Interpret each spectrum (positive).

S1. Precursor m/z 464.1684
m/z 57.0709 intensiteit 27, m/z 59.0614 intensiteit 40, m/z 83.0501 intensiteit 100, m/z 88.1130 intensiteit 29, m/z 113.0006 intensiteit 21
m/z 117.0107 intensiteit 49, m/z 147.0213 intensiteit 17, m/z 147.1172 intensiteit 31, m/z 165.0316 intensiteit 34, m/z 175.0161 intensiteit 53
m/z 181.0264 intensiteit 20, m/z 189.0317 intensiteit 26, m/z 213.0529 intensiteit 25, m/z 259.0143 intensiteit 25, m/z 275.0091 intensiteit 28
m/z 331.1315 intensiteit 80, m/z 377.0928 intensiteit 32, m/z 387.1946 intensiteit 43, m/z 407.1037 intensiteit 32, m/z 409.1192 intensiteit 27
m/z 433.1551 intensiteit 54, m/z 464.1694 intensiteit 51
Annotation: Fragments with one fitting formula: 88.1130 C5H14N+, 59.0614 C2H7N2+, 57.0709 C4H9+. Observed at 2.3 min.

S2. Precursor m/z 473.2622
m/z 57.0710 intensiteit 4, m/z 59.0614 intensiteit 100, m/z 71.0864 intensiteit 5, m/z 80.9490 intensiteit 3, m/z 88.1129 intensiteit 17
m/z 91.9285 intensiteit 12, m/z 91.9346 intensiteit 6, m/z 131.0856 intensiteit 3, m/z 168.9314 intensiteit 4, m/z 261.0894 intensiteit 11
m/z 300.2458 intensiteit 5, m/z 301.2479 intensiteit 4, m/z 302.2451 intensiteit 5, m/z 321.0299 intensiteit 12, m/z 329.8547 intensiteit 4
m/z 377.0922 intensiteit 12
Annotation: Best ion formula, uncertain: C22H43NaO7P+. This ion alone may not settle the call. Some main peaks are unassigned, so the spectrum may be mixed. Observed at 4.5 min.

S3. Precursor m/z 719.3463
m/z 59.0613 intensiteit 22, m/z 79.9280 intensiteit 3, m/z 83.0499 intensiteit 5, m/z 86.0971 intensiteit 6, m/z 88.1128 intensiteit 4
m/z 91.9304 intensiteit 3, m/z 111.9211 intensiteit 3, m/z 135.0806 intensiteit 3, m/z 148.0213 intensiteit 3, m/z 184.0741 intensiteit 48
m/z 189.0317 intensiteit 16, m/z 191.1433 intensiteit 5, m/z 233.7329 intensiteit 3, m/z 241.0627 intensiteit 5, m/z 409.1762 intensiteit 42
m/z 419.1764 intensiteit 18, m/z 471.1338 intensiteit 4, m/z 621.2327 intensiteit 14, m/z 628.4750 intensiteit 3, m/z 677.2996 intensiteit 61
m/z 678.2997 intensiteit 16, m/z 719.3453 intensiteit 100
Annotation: Mass differences fit C3H6 to 677.2996. Fragments with one fitting formula: 88.1128 C5H14N+, 86.0971 C5H12N+, 59.0613 C2H7N2+. Observed at 5.6 min.

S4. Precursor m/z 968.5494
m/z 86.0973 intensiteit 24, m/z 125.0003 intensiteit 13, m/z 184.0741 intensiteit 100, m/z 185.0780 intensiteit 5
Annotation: Best ion formula, uncertain: C48H84NNaO15P+. This ion alone may not settle the call. Observed at 9.7 min.
Assigned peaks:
  86.0973 C5H12N+

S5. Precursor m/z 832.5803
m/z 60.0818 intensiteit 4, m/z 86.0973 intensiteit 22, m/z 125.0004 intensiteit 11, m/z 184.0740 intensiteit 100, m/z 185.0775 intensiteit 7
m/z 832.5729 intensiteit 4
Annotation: Best ion formula, uncertain: C44H83NO11P+. Likely class: Glycerophospholipids. Observed at 12.0 min.
Assigned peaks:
  86.0973 C5H12N+
  125.0004 C2H6O4P+
  832.5729 precursor

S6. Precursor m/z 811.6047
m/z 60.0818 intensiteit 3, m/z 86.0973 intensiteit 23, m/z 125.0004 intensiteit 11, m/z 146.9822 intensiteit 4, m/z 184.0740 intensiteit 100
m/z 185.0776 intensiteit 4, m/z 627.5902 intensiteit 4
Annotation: Probably PC 38:4, C46H84NO8P, as [M+H]+. The selected precursor is its M+1 isotope peak. Observed at 14.0 min.

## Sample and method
Organism or sample type: Homo sapiens
Mass spectrometer: Q-Exactive
Preparation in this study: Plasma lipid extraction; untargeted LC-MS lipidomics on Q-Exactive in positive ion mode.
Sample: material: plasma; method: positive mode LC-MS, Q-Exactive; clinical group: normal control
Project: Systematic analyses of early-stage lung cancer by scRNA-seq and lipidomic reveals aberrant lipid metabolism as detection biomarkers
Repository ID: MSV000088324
